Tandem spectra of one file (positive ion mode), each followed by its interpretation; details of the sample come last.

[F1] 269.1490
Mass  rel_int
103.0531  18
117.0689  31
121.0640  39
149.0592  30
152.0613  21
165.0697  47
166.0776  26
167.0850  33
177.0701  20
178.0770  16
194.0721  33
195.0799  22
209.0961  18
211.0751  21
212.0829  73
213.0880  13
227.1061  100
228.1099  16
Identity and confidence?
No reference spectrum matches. Candidate ion formulas, none certain: C18H21O2+ (92% of fragment height). RT = 10.6 min

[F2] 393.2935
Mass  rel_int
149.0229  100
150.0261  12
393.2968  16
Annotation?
C22H42NaO4+; most likely C22H42O4 as [M+Na]+. No structure assigned. RT = 14.4 min

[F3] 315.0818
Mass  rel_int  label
168.0569  14
196.0515  15
197.0588  13  C13H9O2+
224.0468  34
225.0534  12  C14H9O3+ loss of C3H6O3
239.0339  11
252.0414  32
253.0486  20  C15H9O4+ loss of C2H6O2
254.0573  29
257.0441  30  C14H9O5+ loss of C3H6O
271.0601  69  C15H11O5+ loss of C2H4O
282.0524  100
283.0235  15
283.0560  15
285.0392  74  C15H9O6+ loss of C2H6
286.0429  15
300.0628  28
315.0861  89  precursor
Best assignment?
C17H15O6+; most likely C17H14O6 as [M+H]+. No structure assigned. RT = 9.0 min

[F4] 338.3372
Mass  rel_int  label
95.0843  63  C7H11+
97.0635  41  C6H9O+
97.1002  100  C7H13+
100.0747  66  C5H10NO+
107.0846  44  C8H11+
109.0998  47  C8H13+
111.0799  30  C7H11O+
111.1156  47  C8H15+
114.0903  43  C6H12NO+
121.1004  45  C9H13+
125.0954  26  C8H13O+
128.1064  29  C7H14NO+
135.1160  46  C10H15+
139.1106  21  C9H15O+
149.1314  26  C11H17+
303.3054  24  C22H39+ loss of H2O + NH3
321.3145  23  C22H41O+ loss of NH3
338.3419  44  precursor
What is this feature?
Tentatively the lipid FA 22:1 amide (C22H43NO, [M+H]+). RT = 14.5 min

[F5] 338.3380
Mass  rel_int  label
95.0840  50  C7H11+
97.0636  30  C6H9O+
97.0998  100  C7H13+
100.0743  52  C5H10NO+
107.0843  21  C8H11+
109.1005  27  C8H13+
111.0795  22  C7H11O+
111.1161  33  C8H15+
114.0904  40  C6H12NO+
121.1004  37  C9H13+
123.1167  16  C9H15+
125.0955  24  C8H13O+
128.1069  24  C7H14NO+
135.1163  33  C10H15+
149.1324  16  C11H17+
303.3043  15  C22H39+ loss of H2O + NH3
321.3141  19  C22H41O+ loss of NH3
338.3417  38  precursor
What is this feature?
Tentatively the lipid FA 22:1 amide (C22H43NO, [M+H]+). RT = 14.6 min

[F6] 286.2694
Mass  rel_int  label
95.0847  74  C7H11+
97.0991  32  C7H13+
107.0844  9  C8H11+
109.1004  19  C8H13+
111.1177  22  C8H15+
121.1013  7  C9H13+
123.1152  19  C9H15+
125.1314  8  C9H17+
179.0027  12
180.0798  100
181.0887  33
182.0873  9
183.0937  10
226.2497  19  C15H32N+ loss of C2H4O2
256.1672  8
268.2636  78  C17H34NO+ loss of H2O
269.2473  49  C17H33O2+ loss of NH3
270.2487  18
Which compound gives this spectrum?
Ion formula probably C17H36NO2+. RT = 11.2 min

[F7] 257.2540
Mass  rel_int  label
98.0589  4  C5H8NO+
117.0683  8
131.0850  4
135.0443  5
198.2203  5  C13H28N+ loss of C2H5NO
200.2369  100  C13H30N+ loss of C2H3NO
201.2413  12
Which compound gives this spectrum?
Ion formula probably C15H33N2O+. This scan alone may not settle the call. RT = 11.0 min

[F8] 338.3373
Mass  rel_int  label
95.0844  64  C7H11+
97.0639  33  C6H9O+
97.0998  100  C7H13+
100.0746  45  C5H10NO+
107.0844  29  C8H11+
109.1001  43  C8H13+
111.0794  30  C7H11O+
111.1162  38  C8H15+
114.0906  49  C6H12NO+
121.1006  45  C9H13+
123.1162  21  C9H15+
125.0953  30  C8H13O+
128.1069  23  C7H14NO+
135.1161  41  C10H15+
139.1109  19  C9H15O+
149.1321  19  C11H17+
303.3044  22  C22H39+ loss of H2O + NH3
338.3412  44  precursor
Annotation?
Tentatively the lipid FA 22:1 amide (C22H43NO, [M+H]+). RT = 14.5 min

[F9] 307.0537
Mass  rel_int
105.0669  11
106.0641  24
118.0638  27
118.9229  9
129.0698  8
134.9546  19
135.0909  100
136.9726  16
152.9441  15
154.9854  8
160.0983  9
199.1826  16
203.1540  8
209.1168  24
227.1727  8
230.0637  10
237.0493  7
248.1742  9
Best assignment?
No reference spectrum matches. Candidate ion formulas, none certain: C14H15N2O2S2+ (73% of fragment height). RT = 8.5 min

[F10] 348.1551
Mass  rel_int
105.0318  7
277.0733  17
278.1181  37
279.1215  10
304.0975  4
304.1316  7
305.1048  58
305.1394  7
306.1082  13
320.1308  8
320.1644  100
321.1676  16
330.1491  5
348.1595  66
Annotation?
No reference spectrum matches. Candidate ion formulas, none certain: C22H22NO3+ (82% of fragment height). RT = 10.6 min

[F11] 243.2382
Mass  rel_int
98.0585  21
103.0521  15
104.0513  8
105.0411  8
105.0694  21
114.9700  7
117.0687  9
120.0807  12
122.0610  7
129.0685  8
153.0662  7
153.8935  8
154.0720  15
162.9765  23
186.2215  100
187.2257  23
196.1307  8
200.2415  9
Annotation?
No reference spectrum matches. No formula scored well. RT = 10.6 min

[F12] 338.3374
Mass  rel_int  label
95.0843  64  C7H11+
97.0637  23  C6H9O+
97.1001  100  C7H13+
100.0742  57  C5H10NO+
107.0849  48  C8H11+
109.1008  28  C8H13+
111.0787  34  C7H11O+
111.1158  47  C8H15+
114.0903  38  C6H12NO+
121.1007  52  C9H13+
123.1160  20  C9H15+
125.0958  25  C8H13O+
128.1068  28  C7H14NO+
135.1162  42  C10H15+
153.1272  17  C10H17O+
163.1472  25  C12H19+
321.3131  20  C22H41O+ loss of NH3
338.3405  31  precursor
What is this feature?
Tentatively the lipid FA 22:1 amide (C22H43NO, [M+H]+). RT = 14.5 min

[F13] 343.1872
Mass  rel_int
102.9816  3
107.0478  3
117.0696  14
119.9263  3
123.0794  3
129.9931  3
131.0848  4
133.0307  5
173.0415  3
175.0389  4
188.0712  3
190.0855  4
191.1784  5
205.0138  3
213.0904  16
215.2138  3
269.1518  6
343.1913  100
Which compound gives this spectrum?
Ion formula probably C21H27O4+. RT = 9.3 min

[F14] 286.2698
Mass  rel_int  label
95.0850  99  C7H11+
109.0998  50  C8H13+
117.0612  9
121.1007  11  C9H13+
123.1163  28  C9H15+
135.1164  11  C10H15+
137.1302  11  C10H17+
151.1514  11
180.0794  100
181.0848  11
182.0912  12
222.0997  9
226.2508  12  C15H32N+ loss of C2H4O2
227.2583  14
268.2643  69  C17H34NO+ loss of H2O
269.2469  96  C17H33O2+ loss of NH3
270.0550  9
270.2490  14
What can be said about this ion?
Ion formula probably C17H36NO2+. RT = 11.1 min

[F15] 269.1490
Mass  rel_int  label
103.0532  12  C8H7+
107.0480  61  C7H7O+
108.0514  5
121.0280  6  C7H5O2+
123.0433  8  C7H7O2+
135.0435  77  C8H7O2+
136.0466  6
152.0615  20
165.0699  14  C13H9+
166.0763  6
167.0853  22  C13H11+
177.0697  12
195.0806  13  C14H11O+ loss of C4H10O
213.0907  100  C14H13O2+ loss of C4H8
214.0942  15
Annotation?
Ion formula probably C18H21O2+. This scan alone may not settle the call. RT = 9.3 min

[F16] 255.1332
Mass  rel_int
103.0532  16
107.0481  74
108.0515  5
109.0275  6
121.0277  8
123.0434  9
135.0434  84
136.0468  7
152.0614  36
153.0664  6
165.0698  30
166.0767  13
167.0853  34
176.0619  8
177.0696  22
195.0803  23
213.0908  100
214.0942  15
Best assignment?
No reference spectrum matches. Candidate ion formulas, none certain: C17H19O2+ (87% of fragment height). RT = 8.8 min

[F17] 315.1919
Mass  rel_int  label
95.0855  7  C7H11+
117.0689  8  C9H9+
119.0858  4  C9H11+
131.0848  10  C10H11+
143.0854  5  C11H11+
145.0636  4  C10H9O+
147.0794  4  C10H11O+
157.0645  8  C11H9O+
171.0810  11  C12H11O+
172.0847  5
187.1115  100  C13H15O+
188.1148  16
199.1115  14  C14H15O+
213.1284  14  C15H17O+
227.1428  12  C16H19O+ loss of C4H8O2
269.1902  6  C19H25O+ loss of CH2O2
315.1961  18  precursor
Annotation?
[M+H]+ of C20H26O3; best candidate, uncertain: CC(C)c1ccc2c(c1)C(=O)CC1C(C)(C(=O)O)CCCC21C. Class: Prenol lipids. RT = 9.9 min.
Structure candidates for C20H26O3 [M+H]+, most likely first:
CC(C)c1ccc2c(c1)C(=O)CC1C(C)(C(=O)O)CCCC21C 65%
CC(C)c1ccc2c(c1)C(=O)CC1C(C)(C)CCCC21C(=O)O 6%
CC(C)c1ccc2c(c1)C(=O)CC1C(C)(OC=O)CCCC21C 5%
CC(C)c1ccc2c(c1)CC(=O)C1C(C)(C(=O)O)CCCC21C 4%
CC(C)c1ccc2c(c1)C(=O)CC1(C)C(C(=O)O)CCCC21C 4%
not listed 16%

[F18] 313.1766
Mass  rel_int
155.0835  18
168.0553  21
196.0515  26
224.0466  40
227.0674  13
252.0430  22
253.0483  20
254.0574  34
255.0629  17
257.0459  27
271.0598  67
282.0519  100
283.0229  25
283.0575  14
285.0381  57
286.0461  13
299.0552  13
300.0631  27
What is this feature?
Ion formula probably C18H26NaO3+. This ion alone may not settle the call. Much of the strong signal is not assigned to this ion. RT = 9.0 min

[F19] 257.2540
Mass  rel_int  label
167.0705  5
200.2367  100  C13H30N+ loss of C2H3NO
201.2414  13
Which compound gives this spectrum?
C15H33N2O+; most likely C15H32N2O as [M+H]+. No structure assigned. This scan alone may not settle the call. RT = 11.0 min

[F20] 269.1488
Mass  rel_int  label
103.0532  17  C8H7+
105.0318  12  C7H5O+
105.0689  16  C8H9+
107.0480  72  C7H7O+
115.0548  11  C9H7+
121.0278  12  C7H5O2+
128.0602  8
135.0438  87  C8H7O2+
136.0467  10
152.0611  15
165.0703  22  C13H9+
166.0758  10
167.0856  23  C13H11+
177.0692  12
195.0781  17  C14H11O+ loss of C4H10O
213.0912  100  C14H13O2+ loss of C4H8
214.0936  13
225.0905  21  C15H13O2+ loss of C3H8
Identity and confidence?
Ion formula probably C18H21O2+. This scan alone may not settle the call. RT = 9.2 min

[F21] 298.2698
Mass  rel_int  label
95.0844  94  C7H11+
97.0984  64
107.0851  62  C8H11+
109.1005  46  C8H13+
121.0995  61  C9H13+
123.1149  20  C9H15+
131.0887  24
135.1165  23  C10H15+
136.1217  22
137.1330  30  C10H17+
139.1099  30  C9H15O+
149.1320  25  C11H17+
193.1035  25
219.2104  25  C16H27+ loss of C2H9NO2
280.2629  50  C18H34NO+ loss of H2O
281.2479  59  C18H33O2+ loss of NH3
295.2281  100
295.2812  25
Identity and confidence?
Ion formula probably C18H36NO2+. RT = 11.1 min

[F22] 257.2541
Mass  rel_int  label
131.0827  4
135.0436  5
200.2380  100  C13H30N+ loss of C2H3NO
201.2402  20
213.0930  4
What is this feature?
C15H33N2O+; most likely C15H32N2O as [M+H]+. No structure assigned. This scan alone may not settle the call. RT = 11.1 min

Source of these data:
Sample origin: Photorhabdus or Xenorhabdus
MS platform: impact
Preparation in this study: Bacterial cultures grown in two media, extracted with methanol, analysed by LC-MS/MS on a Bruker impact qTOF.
Method: Bruker impact qTOF LC-MS/MS
Extract: methanol
Material: bacterial culture extract
Title: PhotoXeno Thai screen
Tags: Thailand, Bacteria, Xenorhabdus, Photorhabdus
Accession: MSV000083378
